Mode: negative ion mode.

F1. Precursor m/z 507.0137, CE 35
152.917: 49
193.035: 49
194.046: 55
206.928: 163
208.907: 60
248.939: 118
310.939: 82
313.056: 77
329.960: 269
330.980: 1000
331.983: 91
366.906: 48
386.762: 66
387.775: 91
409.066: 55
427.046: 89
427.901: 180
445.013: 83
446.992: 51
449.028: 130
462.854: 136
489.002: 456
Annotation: Likely inorganic or metal-containing ion.

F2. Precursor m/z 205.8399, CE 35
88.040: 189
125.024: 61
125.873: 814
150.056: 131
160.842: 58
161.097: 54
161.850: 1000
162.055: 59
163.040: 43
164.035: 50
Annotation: Likely inorganic or metal-containing ion.

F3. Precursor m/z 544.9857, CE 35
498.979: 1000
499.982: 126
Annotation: Likely inorganic or metal-containing ion.

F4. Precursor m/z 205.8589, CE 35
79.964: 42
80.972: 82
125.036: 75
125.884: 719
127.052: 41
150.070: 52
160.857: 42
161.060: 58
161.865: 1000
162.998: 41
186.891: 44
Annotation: Likely inorganic or metal-containing ion.

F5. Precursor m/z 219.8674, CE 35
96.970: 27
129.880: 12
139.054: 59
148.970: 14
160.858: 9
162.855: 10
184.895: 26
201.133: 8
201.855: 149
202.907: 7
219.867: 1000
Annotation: Likely inorganic or metal-containing ion.

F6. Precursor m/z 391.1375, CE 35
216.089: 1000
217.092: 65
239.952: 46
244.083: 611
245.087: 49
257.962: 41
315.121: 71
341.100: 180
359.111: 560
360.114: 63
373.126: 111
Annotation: Assigned ions: 359.111 C15H15N6O5-, 341.100 C15H13N6O4-. Likely COC(=O)NC(C(=O)OC)C(O)Cc1c(C)nc2n(C)c3nc[nH]c3c(=O)n12 (C16H20N6O6, [M-H]-). Likely class: Carboxylic acids and derivatives.
Structure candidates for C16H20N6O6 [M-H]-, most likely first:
COC(=O)NC(C(=O)OC)C(O)Cc1c(C)nc2n(C)c3nc[nH]c3c(=O)n12 (72%)
none of these (28%)

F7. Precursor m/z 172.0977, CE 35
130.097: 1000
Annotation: Ion formula probably C8H14NO3-. Much of the strong signal is not assigned to this ion.

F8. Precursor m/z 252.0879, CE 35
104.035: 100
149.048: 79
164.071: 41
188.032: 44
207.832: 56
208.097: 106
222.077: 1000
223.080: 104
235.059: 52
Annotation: Ion formula probably C12H14NO5-.
